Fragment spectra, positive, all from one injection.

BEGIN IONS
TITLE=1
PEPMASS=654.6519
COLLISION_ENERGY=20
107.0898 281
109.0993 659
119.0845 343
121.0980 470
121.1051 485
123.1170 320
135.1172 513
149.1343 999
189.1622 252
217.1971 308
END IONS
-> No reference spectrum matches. No confident formula. By mass alone: 123.1170 C9H15+. Observed at 7.0 min.

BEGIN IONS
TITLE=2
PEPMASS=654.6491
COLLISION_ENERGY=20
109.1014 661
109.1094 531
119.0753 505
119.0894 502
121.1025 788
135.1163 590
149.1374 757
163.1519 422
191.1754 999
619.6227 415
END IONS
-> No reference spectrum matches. No confident formula. By mass alone: 109.1014 C8H13+. Observed at 7.0 min.

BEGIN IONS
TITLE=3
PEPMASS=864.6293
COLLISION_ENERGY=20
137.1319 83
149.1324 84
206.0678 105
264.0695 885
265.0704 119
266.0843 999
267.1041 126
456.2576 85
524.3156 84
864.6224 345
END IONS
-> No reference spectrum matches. No confident formula. By mass alone: 149.1324 C11H17+, 137.1319 C10H17+. Observed at 6.9 min.

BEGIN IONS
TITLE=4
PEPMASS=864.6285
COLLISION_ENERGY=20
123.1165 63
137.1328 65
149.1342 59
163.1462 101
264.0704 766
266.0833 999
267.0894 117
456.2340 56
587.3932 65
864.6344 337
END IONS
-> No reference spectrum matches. No confident formula. By mass alone: 137.1328 C10H17+, 123.1165 C9H15+. Observed at 6.9 min.

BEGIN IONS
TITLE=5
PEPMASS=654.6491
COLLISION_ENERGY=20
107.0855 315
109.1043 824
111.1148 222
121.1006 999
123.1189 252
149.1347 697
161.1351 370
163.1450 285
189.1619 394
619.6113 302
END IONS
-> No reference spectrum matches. No confident formula. By mass alone: 107.0855 C8H11+. Observed at 7.0 min.

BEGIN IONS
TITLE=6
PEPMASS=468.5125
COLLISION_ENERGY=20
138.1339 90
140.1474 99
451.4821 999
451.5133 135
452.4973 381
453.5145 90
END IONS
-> Composition C31H66NO+; not identified further. A better scan would help confirm this. Observed at 6.9 min.

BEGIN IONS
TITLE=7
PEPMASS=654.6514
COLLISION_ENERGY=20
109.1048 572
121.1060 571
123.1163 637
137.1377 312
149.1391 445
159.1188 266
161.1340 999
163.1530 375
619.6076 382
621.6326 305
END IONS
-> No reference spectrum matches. No confident formula. By mass alone: 149.1391 C5H17N4O+, 123.1163 C9H15+. Observed at 7.0 min.

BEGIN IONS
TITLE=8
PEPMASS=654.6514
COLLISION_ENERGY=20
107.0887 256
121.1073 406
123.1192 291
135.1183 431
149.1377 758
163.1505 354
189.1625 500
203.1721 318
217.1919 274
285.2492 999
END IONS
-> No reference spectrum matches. No confident formula. Observed at 7.0 min.

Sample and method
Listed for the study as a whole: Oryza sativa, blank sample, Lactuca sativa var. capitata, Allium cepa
Mass spectrometer: Waters Xevo G2 Q-Tof
Sample: cultivar: Kujou futonegi; tissue: leaf, stem; organism: Allium fistulosum; growth med: soil (promix and vermiculite)
Data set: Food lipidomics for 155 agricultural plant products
